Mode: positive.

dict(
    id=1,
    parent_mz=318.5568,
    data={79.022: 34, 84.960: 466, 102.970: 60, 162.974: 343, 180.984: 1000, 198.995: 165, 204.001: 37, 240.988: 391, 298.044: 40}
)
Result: Likely inorganic or metal-containing ion.

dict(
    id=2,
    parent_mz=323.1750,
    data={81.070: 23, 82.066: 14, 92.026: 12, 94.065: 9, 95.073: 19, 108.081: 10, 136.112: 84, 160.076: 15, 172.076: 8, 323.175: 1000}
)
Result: [M+H]+ of C20H22N2O2; best candidate, uncertain: Quinidinone, C=CC1CN2CCC1CC2C(=O)c1ccnc2ccc(OC)cc12. Likely class: Quinolines and derivatives.
Peak formulas, by exact mass: m/z 81.070 C6H9+; m/z 82.066 C5H8N+; m/z 92.026 C6H4O+•; m/z 94.065 C6H8N+; m/z 108.081 C7H10N+; m/z 136.112 C9H14N+; m/z 160.076 C10H10NO+; m/z 172.076 C11H10NO+; m/z 323.175 precursor
Structure candidates for C20H22N2O2 [M+H]+, most likely first: 51% Quinidinone, C=CC1CN2CCC1CC2C(=O)c1ccnc2ccc(OC)cc12; 7% C=CC1CC23C1CCN2C3C(O)c1ccnc2ccc(OC)cc12; 42% none of these

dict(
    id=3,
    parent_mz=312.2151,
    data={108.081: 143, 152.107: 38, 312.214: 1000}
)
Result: Composition C20H27N2O+; not identified further. The selected precursor is its M+1 isotope peak.

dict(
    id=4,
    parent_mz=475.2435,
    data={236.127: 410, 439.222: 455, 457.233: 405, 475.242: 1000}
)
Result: Best ion formula, uncertain: C25H35N2O7+.
Peak formulas, by exact mass: m/z 439.222 C25H31N2O5+ loss of 2 H2O; m/z 457.233 C25H33N2O6+ loss of H2O; m/z 475.242 precursor

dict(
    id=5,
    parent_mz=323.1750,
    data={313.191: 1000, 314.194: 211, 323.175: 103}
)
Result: Composition C20H23N2O2+; not identified further. This scan alone may not settle the call. Some main peaks are unassigned, so the spectrum may be mixed.

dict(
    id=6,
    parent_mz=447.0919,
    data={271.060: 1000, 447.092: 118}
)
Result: Best ion formula, uncertain: C21H19O11+. This scan alone may not settle the call.
Peak formulas, by exact mass: m/z 271.060 C15H11O5+; m/z 447.092 precursor

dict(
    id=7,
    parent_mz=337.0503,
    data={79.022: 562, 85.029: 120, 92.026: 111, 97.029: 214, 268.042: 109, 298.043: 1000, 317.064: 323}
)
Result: Fragments with one fitting formula: 97.029 C5H5O2+, 85.029 C4H5O2+. No formula scored well. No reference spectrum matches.

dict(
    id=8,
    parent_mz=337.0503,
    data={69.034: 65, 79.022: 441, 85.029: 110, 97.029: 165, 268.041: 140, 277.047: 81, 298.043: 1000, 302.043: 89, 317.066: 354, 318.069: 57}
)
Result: Fragments with one fitting formula: 97.029 C5H5O2+, 85.029 C4H5O2+. No formula scored well. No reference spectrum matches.

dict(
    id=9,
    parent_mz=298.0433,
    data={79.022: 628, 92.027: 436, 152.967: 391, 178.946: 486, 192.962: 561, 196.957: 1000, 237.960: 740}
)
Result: Likely inorganic or metal-containing ion.

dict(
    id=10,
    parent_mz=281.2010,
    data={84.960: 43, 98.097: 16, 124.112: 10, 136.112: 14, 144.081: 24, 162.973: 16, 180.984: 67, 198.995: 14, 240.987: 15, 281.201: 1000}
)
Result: Fragments with one fitting formula: 144.081 C10H10N+, 136.112 C9H14N+, 124.112 C8H14N+, 98.097 C6H12N+. No formula scored well. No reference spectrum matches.

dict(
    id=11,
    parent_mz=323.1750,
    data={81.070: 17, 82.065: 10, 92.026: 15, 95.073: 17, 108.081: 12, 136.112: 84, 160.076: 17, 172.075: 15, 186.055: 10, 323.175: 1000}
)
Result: [M+H]+ of C20H22N2O2; best candidate, uncertain: Quinidinone, C=CC1CN2CCC1CC2C(=O)c1ccnc2ccc(OC)cc12. Likely class: Quinolines and derivatives.
Peak formulas, by exact mass: m/z 81.070 C6H9+; m/z 82.065 C5H8N+; m/z 92.026 C6H4O+•; m/z 108.081 C7H10N+; m/z 136.112 C9H14N+; m/z 160.076 C10H10NO+; m/z 172.075 C11H10NO+; m/z 186.055 C11H8NO2+; m/z 323.175 precursor
Structure candidates for C20H22N2O2 [M+H]+, most likely first: 50% Quinidinone, C=CC1CN2CCC1CC2C(=O)c1ccnc2ccc(OC)cc12; 7% C=CC1CC23C1CCN2C3C(O)c1ccnc2ccc(OC)cc12; 43% none of these

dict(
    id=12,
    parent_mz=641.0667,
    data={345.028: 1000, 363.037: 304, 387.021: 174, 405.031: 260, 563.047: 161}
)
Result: Formula candidates: C27H23NaO15P+ (100% of fragment height). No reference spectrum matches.

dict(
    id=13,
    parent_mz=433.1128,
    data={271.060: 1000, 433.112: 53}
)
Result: Composition C21H21O10+; not identified further. This scan alone may not settle the call.
Peak formulas, by exact mass: m/z 271.060 C15H11O5+; m/z 433.112 precursor

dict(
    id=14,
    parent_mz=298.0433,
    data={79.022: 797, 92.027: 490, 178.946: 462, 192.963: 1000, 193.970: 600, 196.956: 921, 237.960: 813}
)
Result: Likely inorganic or metal-containing ion.

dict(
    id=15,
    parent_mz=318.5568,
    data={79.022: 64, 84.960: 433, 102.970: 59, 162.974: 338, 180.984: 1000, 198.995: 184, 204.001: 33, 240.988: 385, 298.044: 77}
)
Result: Likely inorganic or metal-containing ion.

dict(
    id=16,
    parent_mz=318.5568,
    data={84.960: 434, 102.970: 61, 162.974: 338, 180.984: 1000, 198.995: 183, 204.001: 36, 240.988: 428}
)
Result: Likely inorganic or metal-containing ion.

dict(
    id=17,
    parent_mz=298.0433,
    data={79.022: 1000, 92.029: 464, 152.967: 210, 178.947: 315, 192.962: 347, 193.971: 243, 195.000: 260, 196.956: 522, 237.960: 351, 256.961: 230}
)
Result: Likely inorganic or metal-containing ion.

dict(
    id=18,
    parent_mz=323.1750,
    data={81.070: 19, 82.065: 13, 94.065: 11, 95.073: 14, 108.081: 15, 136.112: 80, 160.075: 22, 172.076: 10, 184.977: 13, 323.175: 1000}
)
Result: [M+H]+ of C20H22N2O2; best candidate, uncertain: Quinidinone, C=CC1CN2CCC1CC2C(=O)c1ccnc2ccc(OC)cc12. Likely class: Quinolines and derivatives.
Peak formulas, by exact mass: m/z 81.070 C6H9+; m/z 82.065 C5H8N+; m/z 94.065 C6H8N+; m/z 108.081 C7H10N+; m/z 136.112 C9H14N+; m/z 160.075 C10H10NO+; m/z 172.076 C11H10NO+; m/z 323.175 precursor
Structure candidates for C20H22N2O2 [M+H]+, most likely first: 51% Quinidinone, C=CC1CN2CCC1CC2C(=O)c1ccnc2ccc(OC)cc12; 7% C=CC1CC23C1CCN2C3C(O)c1ccnc2ccc(OC)cc12; 42% none of these

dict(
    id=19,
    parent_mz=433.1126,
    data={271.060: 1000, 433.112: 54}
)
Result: Composition C21H21O10+; not identified further. This scan alone may not settle the call.
Peak formulas, by exact mass: m/z 271.060 C15H11O5+; m/z 433.112 precursor

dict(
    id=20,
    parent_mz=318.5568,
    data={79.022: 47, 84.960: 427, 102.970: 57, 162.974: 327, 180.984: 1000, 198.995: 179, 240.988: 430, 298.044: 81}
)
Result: Likely inorganic or metal-containing ion.

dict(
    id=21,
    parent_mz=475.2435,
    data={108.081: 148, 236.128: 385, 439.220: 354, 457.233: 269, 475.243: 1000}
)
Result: Best ion formula, uncertain: C25H35N2O7+.
Peak formulas, by exact mass: m/z 108.081 C7H10N+; m/z 236.128 C13H18NO3+; m/z 457.233 C25H33N2O6+ loss of H2O; m/z 475.243 precursor

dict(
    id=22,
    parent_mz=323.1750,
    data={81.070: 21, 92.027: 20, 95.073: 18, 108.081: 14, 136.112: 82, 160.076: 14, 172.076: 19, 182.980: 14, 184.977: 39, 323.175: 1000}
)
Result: [M+H]+ of C20H22N2O2; a weak lead is Quinidinone, C=CC1CN2CCC1CC2C(=O)c1ccnc2ccc(OC)cc12 or something close to it.
Peak formulas, by exact mass: m/z 81.070 C6H9+; m/z 108.081 C7H10N+; m/z 136.112 C9H14N+; m/z 160.076 C10H10NO+; m/z 172.076 C11H10NO+; m/z 323.175 precursor
Structure candidates for C20H22N2O2 [M+H]+, most likely first: 31% Quinidinone, C=CC1CN2CCC1CC2C(=O)c1ccnc2ccc(OC)cc12; 14% C=CC1CC23C1CCN2C3C(O)c1ccnc2ccc(OC)cc12; 6% C=CC1CC2CCN1C(C(=O)c1ccnc3ccc(OC)cc13)C2; 4% C=CC1C2CCN3C(C(O)c4ccnc5ccc(OC)cc45)CC123; 45% none of these

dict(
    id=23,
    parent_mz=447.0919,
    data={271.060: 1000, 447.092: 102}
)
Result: Best ion formula, uncertain: C21H19O11+. This scan alone may not settle the call.
Peak formulas, by exact mass: m/z 271.060 C15H11O5+; m/z 447.092 precursor

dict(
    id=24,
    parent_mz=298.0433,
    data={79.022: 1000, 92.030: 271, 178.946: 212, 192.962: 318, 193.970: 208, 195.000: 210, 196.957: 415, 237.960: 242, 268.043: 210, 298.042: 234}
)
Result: Likely inorganic or metal-containing ion.

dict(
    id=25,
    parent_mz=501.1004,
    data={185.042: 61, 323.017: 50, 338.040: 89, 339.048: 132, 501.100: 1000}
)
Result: [M+Na]+ of C22H22O12; a weak lead is Isorhamnetin-3-O-glucoside, COc1cc(-c2oc3cc(O)cc(O)c3c(=O)c2OC2OC(CO)C(O)C(O)C2O)ccc1O or something close to it. Likely class: Flavonoids.
Peak formulas, by exact mass: m/z 185.042 C6H10NaO5+; m/z 323.017 C15H8NaO7+; m/z 338.040 C16H11NaO7+•; m/z 339.048 C16H12NaO7+; m/z 501.100 precursor
Structure candidates for C22H22O12 [M+Na]+, most likely first: 64% Isorhamnetin-3-O-glucoside, COc1cc(-c2oc3cc(O)cc(O)c3c(=O)c2OC2OC(CO)C(O)C(O)C2O)ccc1O; 20% Rhamnetin 3-galactoside, COc1cc(O)c2c(=O)c(OC3OC(CO)C(O)C(O)C3O)c(-c3ccc(O)c(O)c3)oc2c1; 16% none of these

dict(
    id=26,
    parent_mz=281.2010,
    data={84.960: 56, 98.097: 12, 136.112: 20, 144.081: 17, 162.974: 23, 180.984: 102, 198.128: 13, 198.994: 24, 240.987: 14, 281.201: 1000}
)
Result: Fragments with one fitting formula: 144.081 C10H10N+, 136.112 C9H14N+, 98.097 C6H12N+. No formula scored well. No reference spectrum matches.

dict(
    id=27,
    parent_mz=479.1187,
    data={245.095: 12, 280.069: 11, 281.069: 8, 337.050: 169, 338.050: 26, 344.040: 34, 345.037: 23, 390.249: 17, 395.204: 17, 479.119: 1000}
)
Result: Composition C22H23O12+; not identified further. This scan alone may not settle the call.

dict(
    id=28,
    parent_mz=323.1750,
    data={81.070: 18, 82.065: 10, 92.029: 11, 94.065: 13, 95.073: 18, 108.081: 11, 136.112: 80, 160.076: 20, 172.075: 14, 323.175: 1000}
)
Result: [M+H]+ of C20H22N2O2; best candidate, uncertain: Quinidinone, C=CC1CN2CCC1CC2C(=O)c1ccnc2ccc(OC)cc12. Likely class: Quinolines and derivatives.
Peak formulas, by exact mass: m/z 81.070 C6H9+; m/z 82.065 C5H8N+; m/z 94.065 C6H8N+; m/z 108.081 C7H10N+; m/z 136.112 C9H14N+; m/z 160.076 C10H10NO+; m/z 172.075 C11H10NO+; m/z 323.175 precursor
Structure candidates for C20H22N2O2 [M+H]+, most likely first: 51% Quinidinone, C=CC1CN2CCC1CC2C(=O)c1ccnc2ccc(OC)cc12; 7% C=CC1CC23C1CCN2C3C(O)c1ccnc2ccc(OC)cc12; 42% none of these

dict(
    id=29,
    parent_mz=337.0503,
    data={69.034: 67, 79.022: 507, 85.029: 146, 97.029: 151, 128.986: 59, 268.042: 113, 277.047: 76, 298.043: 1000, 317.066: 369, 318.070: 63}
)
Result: Fragments with one fitting formula: 97.029 C5H5O2+, 85.029 C4H5O2+. No formula scored well. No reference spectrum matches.

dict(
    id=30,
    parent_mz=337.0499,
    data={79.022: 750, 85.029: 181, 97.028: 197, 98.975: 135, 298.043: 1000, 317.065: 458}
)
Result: Fragments with one fitting formula: 97.028 C5H5O2+, 85.029 C4H5O2+. No formula scored well. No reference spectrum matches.

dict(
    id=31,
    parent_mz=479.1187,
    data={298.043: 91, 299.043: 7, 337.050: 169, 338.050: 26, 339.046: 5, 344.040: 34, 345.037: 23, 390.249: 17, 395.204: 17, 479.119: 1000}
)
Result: Composition C22H23O12+; not identified further. This scan alone may not settle the call.

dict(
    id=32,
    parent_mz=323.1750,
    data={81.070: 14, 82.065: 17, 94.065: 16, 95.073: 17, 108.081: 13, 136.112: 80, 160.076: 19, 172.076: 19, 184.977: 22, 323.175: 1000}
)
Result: [M+H]+ of C20H22N2O2; best candidate, uncertain: Quinidinone, C=CC1CN2CCC1CC2C(=O)c1ccnc2ccc(OC)cc12. Likely class: Quinolines and derivatives.
Peak formulas, by exact mass: m/z 81.070 C6H9+; m/z 82.065 C5H8N+; m/z 94.065 C6H8N+; m/z 108.081 C7H10N+; m/z 136.112 C9H14N+; m/z 160.076 C10H10NO+; m/z 172.076 C11H10NO+; m/z 323.175 precursor
Structure candidates for C20H22N2O2 [M+H]+, most likely first: 51% Quinidinone, C=CC1CN2CCC1CC2C(=O)c1ccnc2ccc(OC)cc12; 7% C=CC1CC23C1CCN2C3C(O)c1ccnc2ccc(OC)cc12; 42% none of these

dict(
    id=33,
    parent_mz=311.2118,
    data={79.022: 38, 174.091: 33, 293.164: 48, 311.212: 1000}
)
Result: Best ion formula, uncertain: C20H27N2O+.

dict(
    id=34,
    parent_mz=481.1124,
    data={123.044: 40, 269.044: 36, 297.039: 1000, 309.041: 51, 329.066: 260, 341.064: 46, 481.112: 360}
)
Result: C25H21O10+; most likely C25H20O10 as [M+H]+. No structure assigned.
Peak formulas, by exact mass: m/z 123.044 C7H7O2+; m/z 297.039 C16H9O6+; m/z 329.066 C17H13O7+; m/z 481.112 precursor
